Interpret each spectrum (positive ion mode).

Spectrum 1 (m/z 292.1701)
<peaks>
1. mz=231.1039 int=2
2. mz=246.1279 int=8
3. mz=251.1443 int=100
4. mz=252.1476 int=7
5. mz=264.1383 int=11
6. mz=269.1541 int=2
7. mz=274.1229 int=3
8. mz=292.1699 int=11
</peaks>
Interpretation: Reads as calcium adduct ion (CaC14H26N3O+). Estimated probability 0.51. Eluted at 3.6 min.

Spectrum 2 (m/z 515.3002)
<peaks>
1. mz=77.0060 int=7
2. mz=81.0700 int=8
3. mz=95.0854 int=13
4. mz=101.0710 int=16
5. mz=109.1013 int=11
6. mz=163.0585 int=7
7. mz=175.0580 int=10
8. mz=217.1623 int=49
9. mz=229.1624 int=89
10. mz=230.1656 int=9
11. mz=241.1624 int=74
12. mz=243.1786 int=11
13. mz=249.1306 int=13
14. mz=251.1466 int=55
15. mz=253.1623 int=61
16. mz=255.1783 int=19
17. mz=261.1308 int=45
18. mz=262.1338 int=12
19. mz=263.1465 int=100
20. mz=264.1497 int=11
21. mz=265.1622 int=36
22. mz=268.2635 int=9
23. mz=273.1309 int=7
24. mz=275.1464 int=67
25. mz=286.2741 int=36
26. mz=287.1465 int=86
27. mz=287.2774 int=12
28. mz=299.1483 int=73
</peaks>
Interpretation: Composition C30H43O7+; not identified further. A better scan would help confirm this. Eluted at 3.7 min.

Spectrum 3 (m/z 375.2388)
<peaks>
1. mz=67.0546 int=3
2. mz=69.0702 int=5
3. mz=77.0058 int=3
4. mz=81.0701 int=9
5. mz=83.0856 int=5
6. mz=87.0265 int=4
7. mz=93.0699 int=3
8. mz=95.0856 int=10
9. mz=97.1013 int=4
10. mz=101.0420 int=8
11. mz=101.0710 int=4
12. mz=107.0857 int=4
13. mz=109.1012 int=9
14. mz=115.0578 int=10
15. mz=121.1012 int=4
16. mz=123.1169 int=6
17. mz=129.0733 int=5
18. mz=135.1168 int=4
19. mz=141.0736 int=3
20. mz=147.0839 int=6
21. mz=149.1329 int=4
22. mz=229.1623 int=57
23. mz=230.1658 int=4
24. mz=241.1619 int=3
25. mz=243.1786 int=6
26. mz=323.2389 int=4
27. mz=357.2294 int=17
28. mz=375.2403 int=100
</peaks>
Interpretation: Neutral losses: H2O to 357.2294. Small ions: 149.1329 C11H17+, 135.1168 C10H15+, 123.1169 C9H15+, 121.1012 C9H13+, 109.1012 C8H13+, 107.0857 C8H11+, 101.0710 C4H9N2O+, 97.1013 C7H13+, 95.0856 C7H11+, 93.0699 C7H9+, 83.0856 C6H11+, 81.0701 C6H9+, 69.0702 C5H9+, 67.0546 C5H7+. Formula candidates: C20H39O2S2+ (93% of fragment height). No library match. Eluted at 3.6 min.

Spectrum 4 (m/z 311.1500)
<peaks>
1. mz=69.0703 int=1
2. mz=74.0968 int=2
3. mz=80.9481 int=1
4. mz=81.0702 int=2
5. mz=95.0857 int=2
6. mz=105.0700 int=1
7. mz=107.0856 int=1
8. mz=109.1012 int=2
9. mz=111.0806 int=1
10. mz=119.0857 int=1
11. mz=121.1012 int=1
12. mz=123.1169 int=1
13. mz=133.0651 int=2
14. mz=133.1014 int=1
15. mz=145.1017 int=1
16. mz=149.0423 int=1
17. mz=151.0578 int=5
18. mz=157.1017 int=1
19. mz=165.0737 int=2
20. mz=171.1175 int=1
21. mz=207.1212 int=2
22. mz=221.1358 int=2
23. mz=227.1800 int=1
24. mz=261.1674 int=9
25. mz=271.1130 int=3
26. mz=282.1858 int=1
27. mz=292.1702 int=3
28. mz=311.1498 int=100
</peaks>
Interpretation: Small ions: 171.1175 C13H15+, 157.1017 C12H13+, 145.1017 C11H13+, 133.1014 C10H13+, 123.1169 C9H15+, 121.1012 C9H13+, 119.0857 C9H11+, 111.0806 C7H11O+, 109.1012 C8H13+, 107.0856 C8H11+, 105.0700 C8H9+, 95.0857 C7H11+, 81.0702 C6H9+, 74.0968 C4H12N+, 69.0703 C5H9+. No formula scored well. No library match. Eluted at 3.6 min.

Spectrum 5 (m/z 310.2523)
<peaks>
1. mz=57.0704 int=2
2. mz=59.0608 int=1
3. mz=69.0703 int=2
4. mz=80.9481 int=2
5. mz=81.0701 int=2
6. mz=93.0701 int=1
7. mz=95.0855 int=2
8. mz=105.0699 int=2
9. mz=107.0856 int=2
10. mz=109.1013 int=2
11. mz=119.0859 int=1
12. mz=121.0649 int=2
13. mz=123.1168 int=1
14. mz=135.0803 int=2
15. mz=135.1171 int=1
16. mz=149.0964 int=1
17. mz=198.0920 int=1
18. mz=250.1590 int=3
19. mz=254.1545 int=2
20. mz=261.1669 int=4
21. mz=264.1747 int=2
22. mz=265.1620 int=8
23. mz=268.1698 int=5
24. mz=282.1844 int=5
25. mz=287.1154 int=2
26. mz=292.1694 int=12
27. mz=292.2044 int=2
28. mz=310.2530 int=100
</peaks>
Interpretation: Best ion formula, uncertain: C22H32N+. A better scan would help confirm this. Eluted at 3.7 min.

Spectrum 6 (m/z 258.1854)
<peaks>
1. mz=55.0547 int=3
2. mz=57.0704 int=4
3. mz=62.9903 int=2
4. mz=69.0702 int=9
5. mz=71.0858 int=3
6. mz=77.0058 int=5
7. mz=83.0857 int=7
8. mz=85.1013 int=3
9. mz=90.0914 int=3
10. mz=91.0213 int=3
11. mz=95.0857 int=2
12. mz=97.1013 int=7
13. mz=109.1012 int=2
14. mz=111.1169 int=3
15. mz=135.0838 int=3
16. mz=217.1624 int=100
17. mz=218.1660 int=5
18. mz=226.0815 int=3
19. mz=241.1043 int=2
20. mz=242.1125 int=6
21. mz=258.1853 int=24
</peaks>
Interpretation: Best ion formula, uncertain: C17H24NO+. Much of the strong signal is not assigned to this ion. Eluted at 3.7 min.

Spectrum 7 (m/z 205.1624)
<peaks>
1. mz=55.0548 int=4 [C4H7+ loss of C7H18OS]
2. mz=57.0704 int=100 [C4H9+ loss of C7H16OS]
3. mz=58.0737 int=2
4. mz=69.0703 int=5 [C5H9+ loss of C6H16OS]
5. mz=71.0859 int=73 [C5H11+ loss of C6H14OS]
6. mz=79.0215 int=9 [C2H7OS+ loss of C9H18]
7. mz=83.0857 int=3
8. mz=85.1013 int=34 [C6H13+ loss of C5H12OS]
9. mz=93.0370 int=29 [C3H9OS+ loss of C8H16]
10. mz=97.1013 int=3
11. mz=107.0526 int=21 [C4H11OS+ loss of C7H14]
12. mz=121.0684 int=12 [C5H13OS+ loss of C6H12]
13. mz=135.0840 int=13 [C6H15OS+ loss of C5H10]
14. mz=149.0980 int=11
15. mz=162.0915 int=2
16. mz=163.1121 int=4
17. mz=205.1618 int=38 [C11H25OS+ (precursor)]
</peaks>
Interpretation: Likely formula C11H24OS ([M+H]+, ion C11H25OS+). Estimated probability 0.90. Eluted at 3.6 min.

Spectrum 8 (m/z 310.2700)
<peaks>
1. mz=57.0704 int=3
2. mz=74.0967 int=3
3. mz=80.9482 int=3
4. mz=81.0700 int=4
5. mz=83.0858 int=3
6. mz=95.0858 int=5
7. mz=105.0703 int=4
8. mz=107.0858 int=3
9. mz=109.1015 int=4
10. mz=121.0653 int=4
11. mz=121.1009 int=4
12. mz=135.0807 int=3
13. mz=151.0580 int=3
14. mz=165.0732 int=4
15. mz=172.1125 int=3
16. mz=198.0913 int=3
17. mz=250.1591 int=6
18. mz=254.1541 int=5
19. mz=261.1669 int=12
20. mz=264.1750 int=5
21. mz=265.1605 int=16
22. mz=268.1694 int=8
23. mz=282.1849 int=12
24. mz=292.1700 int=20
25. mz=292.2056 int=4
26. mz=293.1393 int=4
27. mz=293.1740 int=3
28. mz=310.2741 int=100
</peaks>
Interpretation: Small ions: 109.1015 C8H13+, 107.0858 C8H11+, 105.0703 C8H9+, 95.0858 C7H11+, 83.0858 C6H11+, 81.0700 C6H9+, 74.0967 C4H12N+, 57.0704 C4H9+. No formula scored well. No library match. Eluted at 3.7 min.

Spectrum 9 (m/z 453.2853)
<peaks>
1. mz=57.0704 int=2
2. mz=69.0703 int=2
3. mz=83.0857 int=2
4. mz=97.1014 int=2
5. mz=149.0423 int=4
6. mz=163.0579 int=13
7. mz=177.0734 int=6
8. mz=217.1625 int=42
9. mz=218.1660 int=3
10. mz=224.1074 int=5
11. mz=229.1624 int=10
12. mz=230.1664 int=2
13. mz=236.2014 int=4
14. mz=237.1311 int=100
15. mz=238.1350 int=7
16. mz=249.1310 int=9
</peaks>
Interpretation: Best ion formula, uncertain: C25H41O7+. A better scan would help confirm this. Eluted at 3.6 min.

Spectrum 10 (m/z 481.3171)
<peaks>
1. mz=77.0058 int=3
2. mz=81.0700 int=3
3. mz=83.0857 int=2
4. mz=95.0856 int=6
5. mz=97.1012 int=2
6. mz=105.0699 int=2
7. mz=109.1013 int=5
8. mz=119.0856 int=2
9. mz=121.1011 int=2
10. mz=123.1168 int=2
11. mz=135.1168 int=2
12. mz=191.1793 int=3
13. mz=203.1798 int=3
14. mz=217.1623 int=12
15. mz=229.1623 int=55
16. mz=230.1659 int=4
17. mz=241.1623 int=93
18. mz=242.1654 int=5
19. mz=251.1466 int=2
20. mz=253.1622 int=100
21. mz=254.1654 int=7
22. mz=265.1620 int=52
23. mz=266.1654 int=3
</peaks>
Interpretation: Possibly a dimer of the ion at 241.1623. Small ions: 109.1013 C8H13+, 95.0856 C7H11+. No formula scored well. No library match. Eluted at 3.7 min.

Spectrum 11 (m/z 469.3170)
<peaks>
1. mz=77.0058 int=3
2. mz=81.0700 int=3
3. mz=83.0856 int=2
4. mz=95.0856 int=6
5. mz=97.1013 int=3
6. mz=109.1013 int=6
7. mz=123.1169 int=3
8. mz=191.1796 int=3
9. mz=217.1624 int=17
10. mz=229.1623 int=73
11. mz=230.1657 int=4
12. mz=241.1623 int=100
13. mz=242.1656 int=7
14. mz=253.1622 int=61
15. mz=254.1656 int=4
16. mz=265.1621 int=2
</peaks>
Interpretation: Small ions: 109.1013 C8H13+, 95.0856 C7H11+. No formula scored well. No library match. Eluted at 3.7 min.

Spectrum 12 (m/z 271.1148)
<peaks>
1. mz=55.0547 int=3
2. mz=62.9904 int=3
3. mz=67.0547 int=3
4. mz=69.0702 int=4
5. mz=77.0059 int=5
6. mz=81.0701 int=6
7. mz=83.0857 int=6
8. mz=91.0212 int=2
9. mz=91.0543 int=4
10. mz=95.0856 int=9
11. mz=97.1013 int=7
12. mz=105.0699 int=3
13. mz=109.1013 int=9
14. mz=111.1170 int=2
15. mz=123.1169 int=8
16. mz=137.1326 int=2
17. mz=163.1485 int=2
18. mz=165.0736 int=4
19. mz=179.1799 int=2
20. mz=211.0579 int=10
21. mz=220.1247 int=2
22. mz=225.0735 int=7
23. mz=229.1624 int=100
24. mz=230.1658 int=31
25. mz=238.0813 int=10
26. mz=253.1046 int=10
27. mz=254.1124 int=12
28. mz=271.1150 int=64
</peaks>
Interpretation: Small ions: 109.1013 C8H13+, 97.1013 C7H13+, 95.0856 C7H11+, 83.0857 C6H11+, 81.0701 C6H9+. No formula scored well. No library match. Eluted at 3.6 min.

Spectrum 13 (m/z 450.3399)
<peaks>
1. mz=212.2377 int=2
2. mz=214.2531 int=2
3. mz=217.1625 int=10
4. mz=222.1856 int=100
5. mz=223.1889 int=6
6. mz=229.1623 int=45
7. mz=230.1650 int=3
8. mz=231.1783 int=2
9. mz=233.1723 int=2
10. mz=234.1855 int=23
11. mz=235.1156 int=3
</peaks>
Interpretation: Formula candidates: C27H48NO2S+ (83% of fragment height). Top candidate: [M+H]+ of C27H47NO2S. Assuming C27H48NO2S+: fragment formulas: 234.1855 C15H24NO+, 229.1623 C13H25OS+, 222.1856 C14H24NO+, 217.1625 C12H25OS+. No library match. Eluted at 3.7 min.

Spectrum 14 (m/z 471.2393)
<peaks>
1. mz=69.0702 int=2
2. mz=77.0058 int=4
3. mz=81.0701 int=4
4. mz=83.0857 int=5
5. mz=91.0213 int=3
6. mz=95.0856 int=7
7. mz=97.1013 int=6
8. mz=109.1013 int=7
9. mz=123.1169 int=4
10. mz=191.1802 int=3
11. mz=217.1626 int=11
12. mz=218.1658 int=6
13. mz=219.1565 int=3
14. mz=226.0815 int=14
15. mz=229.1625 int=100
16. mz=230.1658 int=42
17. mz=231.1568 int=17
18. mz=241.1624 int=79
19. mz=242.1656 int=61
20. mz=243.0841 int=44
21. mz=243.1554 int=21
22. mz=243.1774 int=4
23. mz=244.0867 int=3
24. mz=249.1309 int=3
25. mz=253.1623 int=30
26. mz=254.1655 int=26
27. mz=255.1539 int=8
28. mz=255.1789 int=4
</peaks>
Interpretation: Small ions: 109.1013 C8H13+, 97.1013 C7H13+, 95.0856 C7H11+. No formula scored well. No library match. Eluted at 3.6 min.

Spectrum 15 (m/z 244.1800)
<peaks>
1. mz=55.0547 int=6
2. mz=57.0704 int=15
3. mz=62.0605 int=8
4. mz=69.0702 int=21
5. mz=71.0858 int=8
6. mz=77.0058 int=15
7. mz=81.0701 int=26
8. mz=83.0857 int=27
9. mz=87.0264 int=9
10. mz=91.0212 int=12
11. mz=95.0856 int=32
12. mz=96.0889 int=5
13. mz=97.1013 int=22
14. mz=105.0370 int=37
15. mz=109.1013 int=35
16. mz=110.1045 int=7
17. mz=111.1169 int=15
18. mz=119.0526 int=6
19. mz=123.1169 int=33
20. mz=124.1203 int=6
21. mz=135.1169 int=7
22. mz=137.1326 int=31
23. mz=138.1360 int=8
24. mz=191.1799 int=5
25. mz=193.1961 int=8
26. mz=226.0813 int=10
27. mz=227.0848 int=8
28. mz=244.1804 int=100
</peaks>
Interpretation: Small ions: 137.1326 C10H17+, 135.1169 C10H15+, 123.1169 C9H15+, 111.1169 C8H15+, 109.1013 C8H13+, 97.1013 C7H13+, 95.0856 C7H11+, 83.0857 C6H11+, 81.0701 C6H9+, 71.0858 C5H11+, 69.0702 C5H9+, 57.0704 C4H9+, 55.0547 C4H7+. No formula scored well. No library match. Eluted at 3.7 min.

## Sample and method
Source given for the study: environmental samples
Instrument: Q Exactive
Preparation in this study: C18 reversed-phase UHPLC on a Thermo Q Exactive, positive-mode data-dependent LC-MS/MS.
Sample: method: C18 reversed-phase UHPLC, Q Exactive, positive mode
Data set: EMP 500 Metabolomics
